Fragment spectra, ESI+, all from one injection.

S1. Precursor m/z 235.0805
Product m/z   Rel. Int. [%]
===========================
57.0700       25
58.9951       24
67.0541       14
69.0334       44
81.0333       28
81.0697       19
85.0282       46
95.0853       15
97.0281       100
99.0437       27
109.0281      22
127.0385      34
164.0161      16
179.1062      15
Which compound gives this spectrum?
Tentative composition C9H15O7+. RT = 0.1 min.
Peaks:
m/z 127.0385 C6H7O3+ (C3H8O4 lost)
m/z 109.0281 C6H5O2+ (C3H10O5 lost)
m/z 99.0437 C5H7O2+ (C4H8O5 lost)
m/z 97.0281 C5H5O2+ (C4H10O5 lost)
m/z 95.0853 C7H11+ (C2H4O7 lost)
m/z 85.0282 C4H5O2+ (C5H10O5 lost)
m/z 81.0697 C6H9+ (C3H6O7 lost)
m/z 81.0333 C5H5O+ (C4H10O6 lost)
m/z 69.0334 C4H5O+ (C5H10O6 lost)
m/z 67.0541 C5H7+ (C4H8O7 lost)
m/z 57.0700 C4H9+ (C5H6O7 lost)

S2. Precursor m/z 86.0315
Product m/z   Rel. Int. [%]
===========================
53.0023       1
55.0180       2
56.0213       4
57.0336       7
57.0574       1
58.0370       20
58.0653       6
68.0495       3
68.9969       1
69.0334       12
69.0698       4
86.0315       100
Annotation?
Composition C4H5O2+; not identified further. The selected precursor is its M+1 isotope peak. RT = 0.2 min

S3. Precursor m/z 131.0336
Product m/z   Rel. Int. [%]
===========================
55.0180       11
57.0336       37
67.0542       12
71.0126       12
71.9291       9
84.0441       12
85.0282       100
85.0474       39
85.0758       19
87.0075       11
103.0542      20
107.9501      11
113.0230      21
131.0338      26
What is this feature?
C5H7O4+; most likely C5H6O4 as [M+H]+. No structure assigned. RT = 0.2 min.
Structure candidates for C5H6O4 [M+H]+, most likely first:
Acetylpyruvic acid, CC(=O)CC(=O)C(=O)O: 0.10
O=C1CCC(C(=O)O)O1: 0.04
none of these: 0.86
Peaks:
m/z 131.0338 C5H7O4+ (precursor)
m/z 113.0230 C5H5O3+ (H2O lost)
m/z 87.0075 C3H3O3+ (C2H4O lost)
m/z 85.0282 C4H5O2+ (CH2O2 lost)
m/z 71.0126 C3H3O2+ (C2H4O2 lost)
m/z 57.0336 C3H5O+ (C2H2O3 lost)
m/z 55.0180 C3H3O+ (C2H4O3 lost)

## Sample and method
Sample origin: Mus musculus
Instrument: Q Exactive
Study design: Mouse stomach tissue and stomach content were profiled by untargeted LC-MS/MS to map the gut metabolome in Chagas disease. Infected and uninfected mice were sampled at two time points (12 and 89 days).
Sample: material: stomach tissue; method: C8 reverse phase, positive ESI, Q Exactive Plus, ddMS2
Title: Mice GIMap Stomach Positive
Repository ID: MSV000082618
